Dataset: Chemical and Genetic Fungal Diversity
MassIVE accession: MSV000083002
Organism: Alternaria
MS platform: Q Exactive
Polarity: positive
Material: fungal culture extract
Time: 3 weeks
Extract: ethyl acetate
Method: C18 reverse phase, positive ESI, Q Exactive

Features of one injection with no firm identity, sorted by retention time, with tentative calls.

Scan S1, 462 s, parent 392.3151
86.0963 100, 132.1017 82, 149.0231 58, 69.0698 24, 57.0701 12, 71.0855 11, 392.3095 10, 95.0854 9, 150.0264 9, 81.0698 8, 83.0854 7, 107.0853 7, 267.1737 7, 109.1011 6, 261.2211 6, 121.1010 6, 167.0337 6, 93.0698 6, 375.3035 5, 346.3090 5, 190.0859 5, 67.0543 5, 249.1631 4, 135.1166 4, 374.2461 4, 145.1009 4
C24H42NO3+; most likely C24H41NO3 as [M+H]+. No structure assigned. Estimated probability 0.94.
Peak assignments: 57.0701: C4H9+ | 67.0543: C5H7+ | 69.0698: C5H9+ | 71.0855: C5H11+ | 81.0698: C6H9+ | 83.0854: C6H11+ | 86.0963: C5H12N+ | 93.0698: C7H9+ | 95.0854: C7H11+ | 107.0853: C8H11+ | 109.1011: C8H13+ | 132.1017: C6H14NO2+ | 135.1166: C10H15+ | 145.1009: C11H13+ | 149.0231: C8H5O3+ | 190.0859: C11H12NO2+ | 261.2211: C18H29O+ (C6H13NO2 lost) | 346.3090: C23H40NO+ (CH2O2 lost)

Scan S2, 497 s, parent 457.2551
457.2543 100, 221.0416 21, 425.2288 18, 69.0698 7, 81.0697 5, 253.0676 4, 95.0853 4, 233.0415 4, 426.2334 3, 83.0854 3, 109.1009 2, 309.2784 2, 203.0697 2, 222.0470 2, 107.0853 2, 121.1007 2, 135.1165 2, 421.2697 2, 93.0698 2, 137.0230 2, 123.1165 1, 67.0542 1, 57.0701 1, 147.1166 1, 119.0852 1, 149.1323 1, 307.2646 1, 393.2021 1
Ion formula probably C25H38NaO6+. Estimated probability 0.61.
Peak assignments: 57.0701: C4H9+ | 67.0542: C5H7+ | 69.0698: C5H9+ | 81.0697: C6H9+ | 83.0854: C6H11+ | 93.0698: C7H9+ | 95.0853: C7H11+ | 107.0853: C8H11+ | 109.1009: C8H13+ | 119.0852: C9H11+ | 123.1165: C9H15+ | 135.1165: C10H15+ | 137.0230: C7H5O3+ | 149.1323: C11H17+ | 203.0697: C12H11O3+ | 221.0416: C9H10NaO5+ | 233.0415: C10H10NaO5+ | 253.0676: C10H14NaO6+ | 425.2288: C24H34NaO5+ (CH4O lost) | 457.2543: precursor

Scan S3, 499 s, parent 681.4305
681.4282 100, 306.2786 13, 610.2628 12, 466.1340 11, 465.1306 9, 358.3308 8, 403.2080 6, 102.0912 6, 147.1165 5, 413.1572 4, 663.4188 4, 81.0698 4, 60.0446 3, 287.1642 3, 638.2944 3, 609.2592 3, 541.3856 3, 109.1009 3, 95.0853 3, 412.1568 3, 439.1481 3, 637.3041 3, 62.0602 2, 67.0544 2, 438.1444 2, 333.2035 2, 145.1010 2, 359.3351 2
Mass differences fit H2O to 663.4188. Low-mass fragments fit 145.1010 C11H13+, 109.1009 C8H13+, 102.0912 C5H12NO+, 95.0853 C7H11+, 81.0698 C6H9+, 67.0544 C5H7+, 62.0602 C2H8NO+, 60.0446 C2H6NO+. No formula scored well. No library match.

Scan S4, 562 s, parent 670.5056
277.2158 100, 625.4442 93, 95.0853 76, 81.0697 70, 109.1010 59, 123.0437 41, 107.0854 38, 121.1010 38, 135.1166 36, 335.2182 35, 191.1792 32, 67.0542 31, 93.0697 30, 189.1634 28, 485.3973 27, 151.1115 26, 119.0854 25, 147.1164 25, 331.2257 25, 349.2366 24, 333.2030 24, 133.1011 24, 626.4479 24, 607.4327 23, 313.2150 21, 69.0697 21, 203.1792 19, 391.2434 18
Low-mass fragments fit 151.1115 C10H15O+, 135.1166 C10H15+, 123.0437 C7H7O2+, 119.0854 C9H11+, 109.1010 C8H13+, 107.0854 C8H11+, 95.0853 C7H11+, 93.0697 C7H9+, 81.0697 C6H9+, 69.0697 C5H9+, 67.0542 C5H7+. No formula scored well. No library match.

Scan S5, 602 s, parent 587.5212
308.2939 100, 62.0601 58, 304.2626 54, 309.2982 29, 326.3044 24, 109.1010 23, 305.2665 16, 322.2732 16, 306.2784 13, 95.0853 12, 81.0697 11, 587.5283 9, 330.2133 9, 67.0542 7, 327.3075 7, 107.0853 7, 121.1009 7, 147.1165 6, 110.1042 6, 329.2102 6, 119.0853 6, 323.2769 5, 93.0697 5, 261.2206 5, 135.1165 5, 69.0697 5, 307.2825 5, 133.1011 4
Ion formula probably C38H68NO3+. The selected precursor is its M+1 isotope peak. Estimated probability 0.73.

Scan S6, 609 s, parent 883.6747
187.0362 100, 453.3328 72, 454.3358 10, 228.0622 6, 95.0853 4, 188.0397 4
Ion formula probably C56H92NaO6+. Another ion of the same compound would help confirm this. Estimated probability 0.77.
Peak assignments: 95.0853: C7H11+ | 187.0362: C9H8NaO3+ | 453.3328: C28H46NaO3+

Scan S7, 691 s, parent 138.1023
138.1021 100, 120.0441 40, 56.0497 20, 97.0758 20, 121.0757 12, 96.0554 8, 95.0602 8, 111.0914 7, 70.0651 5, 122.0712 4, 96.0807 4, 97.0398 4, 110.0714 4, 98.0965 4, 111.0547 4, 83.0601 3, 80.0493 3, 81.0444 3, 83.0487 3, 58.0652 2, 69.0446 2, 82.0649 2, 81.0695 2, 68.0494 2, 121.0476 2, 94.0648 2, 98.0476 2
The ion is C7H12N3+. Estimated probability 0.99.
Peak assignments: 56.0497: C3H6N+ (C4H6N2 lost) | 58.0652: C3H8N+ (C4H4N2 lost) | 68.0494: C4H6N+ (C3H6N2 lost) | 69.0446: C3H5N2+ (C4H7N lost) | 70.0651: C4H8N+ (C3H4N2 lost) | 80.0493: C5H6N+ (C2H6N2 lost) | 81.0444: C4H5N2+ (C3H7N lost) | 81.0695: C6H9+ (CH3N3 lost) | 82.0649: C5H8N+ (C2H4N2 lost) | 83.0601: C4H7N2+ (C3H5N lost) | 94.0648: C6H8N+ (CH4N2 lost) | 95.0602: C5H7N2+ (C2H5N lost) | 96.0554: C4H6N3+ (C3H6 lost) | 96.0807: C6H10N+ (CH2N2 lost) | 97.0758: C5H9N2+ (C2H3N lost) | 98.0965: C6H12N+ (CN2 lost) | 110.0714: C5H8N3+ (C2H4 lost) | 111.0914: C6H11N2+ (HCN lost) | 121.0757: C7H9N2+ (NH3 lost) | 122.0712: C6H8N3+ (CH4 lost) | 138.1021: precursor
